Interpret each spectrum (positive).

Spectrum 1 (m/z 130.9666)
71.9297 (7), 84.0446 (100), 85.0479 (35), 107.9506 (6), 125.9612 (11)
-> Reads as iron adduct ion (FeC2H5NO2+). (p = 0.97). Observed at 187 s.

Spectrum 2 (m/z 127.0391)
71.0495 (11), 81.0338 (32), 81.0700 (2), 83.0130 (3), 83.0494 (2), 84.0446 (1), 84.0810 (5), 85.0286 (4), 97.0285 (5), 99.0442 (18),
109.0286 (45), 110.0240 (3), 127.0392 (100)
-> Neutral losses: H2O to 109.0286, CO to 99.0442, CH2O to 97.0285, CH2O2 to 81.0338. By mass alone: 109.0286 C6H5O2+, 99.0442 C5H7O2+, 97.0285 C5H5O2+, 85.0286 C4H5O2+, 83.0130 C4H3O2+, 81.0338 C5H5O+, 71.0495 C4H7O+. Formula: undetermined. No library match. Observed at 173 s.

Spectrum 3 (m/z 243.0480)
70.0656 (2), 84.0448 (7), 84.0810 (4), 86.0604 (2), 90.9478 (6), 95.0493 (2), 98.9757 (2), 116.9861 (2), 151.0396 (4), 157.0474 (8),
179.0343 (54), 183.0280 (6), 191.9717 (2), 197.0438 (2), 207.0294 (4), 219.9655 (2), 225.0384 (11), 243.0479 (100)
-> Ion formula C8H12NaO7+; adduct and structure open. This scan alone may not settle the call. Observed at 178 s.

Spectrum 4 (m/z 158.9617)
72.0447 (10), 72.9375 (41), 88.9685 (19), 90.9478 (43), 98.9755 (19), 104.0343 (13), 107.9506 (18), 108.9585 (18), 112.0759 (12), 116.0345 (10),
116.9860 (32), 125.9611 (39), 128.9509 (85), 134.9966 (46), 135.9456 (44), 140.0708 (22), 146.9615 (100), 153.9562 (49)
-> Likely inorganic or metal-containing ion. (p = 0.80). Observed at 174 s.

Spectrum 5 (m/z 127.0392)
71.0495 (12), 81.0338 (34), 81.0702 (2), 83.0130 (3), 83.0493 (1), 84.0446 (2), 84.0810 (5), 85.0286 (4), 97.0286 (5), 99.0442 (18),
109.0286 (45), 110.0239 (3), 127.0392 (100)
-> Neutral losses: H2O to 109.0286, CO to 99.0442, CH2O to 97.0286, CH2O2 to 81.0338. By mass alone: 109.0286 C6H5O2+, 99.0442 C5H7O2+, 97.0286 C5H5O2+, 85.0286 C4H5O2+, 83.0130 C4H3O2+, 81.0338 C5H5O+, 71.0495 C4H7O+. Formula: undetermined. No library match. Observed at 182 s.

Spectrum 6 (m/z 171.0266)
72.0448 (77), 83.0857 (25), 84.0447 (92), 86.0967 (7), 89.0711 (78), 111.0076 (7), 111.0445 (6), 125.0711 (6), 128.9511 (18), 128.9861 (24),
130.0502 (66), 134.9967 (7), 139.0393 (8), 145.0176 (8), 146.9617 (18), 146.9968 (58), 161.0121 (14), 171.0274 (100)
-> Tentative composition C5H8NaO5+. This scan alone may not settle the call. Much of the strong signal is not assigned to this ion. Observed at 180 s.

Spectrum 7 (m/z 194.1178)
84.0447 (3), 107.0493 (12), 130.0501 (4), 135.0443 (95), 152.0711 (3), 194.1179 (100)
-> Tentatively (4-carboxyphenyl)methyl-trimethylazanium, C[N+](C)(C)Cc1ccc(C(=O)O)cc1 or a related isomer (C11H16NO2, [M]+). (p = 0.52). Observed at 181 s.
Assigned peaks: m/z 107.0493 C7H7O+ loss of C4H9NO | m/z 135.0443 C8H7O2+ loss of C3H9N | m/z 194.1179 C11H16NO2+ (precursor)
Structure candidates for C11H16NO2 [M]+, most likely first: (4-carboxyphenyl)methyl-trimethylazanium, C[N+](C)(C)Cc1ccc(C(=O)O)cc1, p=0.33 | (3-carboxyphenyl)methyl-trimethylazanium, C[N+](C)(C)Cc1cccc(C(=O)O)c1, p=0.06 | none of these, p=0.61

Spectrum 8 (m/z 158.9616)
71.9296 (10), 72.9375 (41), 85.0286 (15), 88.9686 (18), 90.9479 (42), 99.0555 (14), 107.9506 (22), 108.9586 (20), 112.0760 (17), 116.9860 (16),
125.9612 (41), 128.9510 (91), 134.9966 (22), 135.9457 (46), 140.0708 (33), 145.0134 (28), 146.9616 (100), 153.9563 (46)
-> Likely inorganic or metal-containing ion. (p = 0.80). Observed at 187 s.

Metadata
Organism listed for the study: Solanum lycopersicum
Instrument: Q Exactive
Study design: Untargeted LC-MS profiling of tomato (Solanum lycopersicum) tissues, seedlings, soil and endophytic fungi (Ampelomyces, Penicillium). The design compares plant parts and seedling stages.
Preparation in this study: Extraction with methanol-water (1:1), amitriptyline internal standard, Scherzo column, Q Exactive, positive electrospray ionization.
Run details: extract: methanol-water (1:1); material: soil; method: Scherzo column, positive ESI, Q Exactive
Project: Tomato Endophyte Positive Mode
